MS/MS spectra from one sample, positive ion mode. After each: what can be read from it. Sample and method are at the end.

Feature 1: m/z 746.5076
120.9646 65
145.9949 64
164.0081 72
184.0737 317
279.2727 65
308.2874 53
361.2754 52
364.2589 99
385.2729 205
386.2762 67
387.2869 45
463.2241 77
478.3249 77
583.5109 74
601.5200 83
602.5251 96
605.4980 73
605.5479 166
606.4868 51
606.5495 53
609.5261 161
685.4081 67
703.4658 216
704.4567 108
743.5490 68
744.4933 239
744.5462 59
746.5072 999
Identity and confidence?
Best ion formula, uncertain: C41H74NNaO7P+. A better scan would help confirm this. Estimated probability 0.82. Retention 11.7 min.
Annotated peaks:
746.5072 = C41H74NNaO7P+ precursor
703.4658 = C39H69NaO7P+ (C2H5N lost)
601.5200 = C39H69O4+ (C2H5NNaO3P lost)
478.3249 = C22H50NNaO6P+
385.2729 = C25H37O3+
361.2754 = C26H35N+•
164.0081 = C2H8NNaO4P+

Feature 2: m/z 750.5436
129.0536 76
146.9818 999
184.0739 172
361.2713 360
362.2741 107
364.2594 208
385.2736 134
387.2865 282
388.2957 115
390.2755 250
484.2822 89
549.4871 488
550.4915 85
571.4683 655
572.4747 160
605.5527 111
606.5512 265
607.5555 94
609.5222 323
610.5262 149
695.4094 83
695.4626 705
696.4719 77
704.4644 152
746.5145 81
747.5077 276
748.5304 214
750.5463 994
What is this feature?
Best ion formula, uncertain: C43H77NO7P+. Likely class: Glycerophospholipids. Estimated probability 0.78. Retention 11.7 min.
Annotated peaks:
750.5463 = C43H77NO7P+ precursor
609.5222 = C41H69O3+ (C2H8NO4P lost)
605.5527 = C42H71NO+•
571.4683 = C37H63O4+ (C6H14NO3P lost)
549.4871 = C35H65O4+
484.2822 = C25H43NO6P+
390.2755 = C20H41NO4P+
388.2957 = C21H43NO3P+
387.2865 = C25H39O3+
385.2736 = C25H37O3+
364.2594 = C18H39NO4P+
361.2713 = C23H37O3+
184.0739 = C5H15NO4P+
129.0536 = C6H9O3+

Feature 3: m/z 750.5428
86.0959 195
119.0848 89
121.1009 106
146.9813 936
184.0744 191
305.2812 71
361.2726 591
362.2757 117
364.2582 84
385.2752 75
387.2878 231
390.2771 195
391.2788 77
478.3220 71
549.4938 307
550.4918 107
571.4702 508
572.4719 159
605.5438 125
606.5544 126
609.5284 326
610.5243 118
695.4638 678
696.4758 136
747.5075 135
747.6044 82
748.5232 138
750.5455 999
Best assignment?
Best ion formula, uncertain: C43H77NO7P+. Retention 11.8 min.

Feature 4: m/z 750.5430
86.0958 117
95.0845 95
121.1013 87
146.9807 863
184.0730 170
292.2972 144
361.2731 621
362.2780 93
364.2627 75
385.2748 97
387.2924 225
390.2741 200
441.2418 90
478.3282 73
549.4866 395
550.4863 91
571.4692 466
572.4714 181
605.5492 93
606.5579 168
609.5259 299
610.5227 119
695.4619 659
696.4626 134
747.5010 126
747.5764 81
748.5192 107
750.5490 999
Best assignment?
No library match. Formula: undetermined. Neutral losses: C2H8NO4P to 609.5259. By mass alone: 121.1013 C9H13+, 95.0845 C7H11+, 86.0958 C5H12N+. Retention 11.8 min.

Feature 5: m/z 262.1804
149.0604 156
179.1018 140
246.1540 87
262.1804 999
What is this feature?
Best ion formula, uncertain: C16H24NO2+. A better scan would help confirm this. Retention 11.9 min.

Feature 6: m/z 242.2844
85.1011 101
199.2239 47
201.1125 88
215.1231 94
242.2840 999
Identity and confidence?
Ion formula C16H36N+; adduct and structure open. Retention 11.9 min.

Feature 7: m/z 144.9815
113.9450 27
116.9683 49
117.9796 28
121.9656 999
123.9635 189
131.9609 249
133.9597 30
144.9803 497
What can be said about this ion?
Reads as inorganic or metal-containing ion. Estimated probability 0.80. Retention 11.9 min.

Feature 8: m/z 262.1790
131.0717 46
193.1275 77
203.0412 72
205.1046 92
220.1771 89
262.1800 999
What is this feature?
Best ion formula, uncertain: C16H24NO2+. A better scan would help confirm this. Retention 11.9 min.

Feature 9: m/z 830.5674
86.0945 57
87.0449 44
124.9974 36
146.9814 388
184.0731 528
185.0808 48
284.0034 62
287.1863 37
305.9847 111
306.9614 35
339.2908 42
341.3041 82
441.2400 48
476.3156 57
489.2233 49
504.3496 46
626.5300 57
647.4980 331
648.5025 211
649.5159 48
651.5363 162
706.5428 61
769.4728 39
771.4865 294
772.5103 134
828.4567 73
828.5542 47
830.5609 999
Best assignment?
Best ion formula, uncertain: C46H82NNaO8P+. Likely class: Glycerophospholipids. Estimated probability 0.74. Retention 11.9 min.
Annotated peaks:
830.5609 = C46H82NNaO8P+ precursor
706.5428 = C45H72NO5+ (CH10NaO3P lost)
651.5363 = C43H71O4+ (C3H11NNaO4P lost)
341.3041 = C21H41O3+
287.1863 = C15H27O5+
284.0034 = C9H10NaO7P+•
185.0808 = C9H13O4+
146.9814 = C2H5NaO4P+

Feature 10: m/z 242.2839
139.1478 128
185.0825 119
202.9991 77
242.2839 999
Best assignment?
Ion formula C16H36N+; adduct and structure open. Retention 12.0 min.

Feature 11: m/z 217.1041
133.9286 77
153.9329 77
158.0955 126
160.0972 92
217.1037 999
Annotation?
Reads as inorganic or metal-containing ion. A better scan would help confirm this. Estimated probability 0.67. Retention 12.0 min.

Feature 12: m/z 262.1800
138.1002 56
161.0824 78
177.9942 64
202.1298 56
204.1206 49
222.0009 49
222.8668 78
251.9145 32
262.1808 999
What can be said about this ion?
Best ion formula, uncertain: C16H24NO2+. Retention 12.0 min.

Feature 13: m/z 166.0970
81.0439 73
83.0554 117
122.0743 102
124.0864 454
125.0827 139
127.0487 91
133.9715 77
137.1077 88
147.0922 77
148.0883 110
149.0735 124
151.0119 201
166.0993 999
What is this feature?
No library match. Formula: undetermined. Neutral losses: C2H2O to 124.0864. By mass alone: 124.0864 C6H10N3+, 81.0439 C4H5N2+. Retention 12.0 min.

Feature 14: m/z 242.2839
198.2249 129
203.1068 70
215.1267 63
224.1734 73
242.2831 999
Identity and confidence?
Ion formula C16H36N+; adduct and structure open. Retention 12.0 min.

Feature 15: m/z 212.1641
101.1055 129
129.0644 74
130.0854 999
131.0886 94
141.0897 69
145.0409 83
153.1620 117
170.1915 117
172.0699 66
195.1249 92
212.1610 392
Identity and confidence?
Likely formula C12H21NO2 ([M+H]+, ion C12H22NO2+). A better scan would help confirm this. Estimated probability 0.78. Retention 12.1 min.
Annotated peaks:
141.0897 = C8H13O2+ (C4H9N lost)
130.0854 = C6H12NO2+ (C6H10 lost)

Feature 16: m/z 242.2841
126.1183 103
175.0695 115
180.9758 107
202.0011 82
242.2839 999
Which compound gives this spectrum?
Ion formula C16H36N+; adduct and structure open. Retention 12.1 min.

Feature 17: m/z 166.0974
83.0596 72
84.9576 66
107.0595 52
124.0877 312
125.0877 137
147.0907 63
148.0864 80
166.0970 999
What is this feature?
Likely formula C8H11N3O ([M+H]+, ion C8H12N3O+). Retention 12.1 min.

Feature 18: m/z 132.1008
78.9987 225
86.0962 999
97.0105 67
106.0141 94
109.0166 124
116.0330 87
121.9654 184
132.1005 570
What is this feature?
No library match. Formula: undetermined. Neutral losses: CH2O2 to 86.0962. By mass alone: 86.0962 C5H12N+. Retention 12.1 min.

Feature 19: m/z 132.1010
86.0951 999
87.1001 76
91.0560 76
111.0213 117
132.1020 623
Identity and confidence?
Best ion formula, uncertain: C6H14NO2+. A better scan would help confirm this. Retention 12.1 min.

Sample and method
Sample origin: Mus musculus
Acquired on: Bruker impact HD (Q-TOF)
Preparation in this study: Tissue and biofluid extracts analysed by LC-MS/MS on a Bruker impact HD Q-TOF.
This injection: time: embryonic day 17.5
Project: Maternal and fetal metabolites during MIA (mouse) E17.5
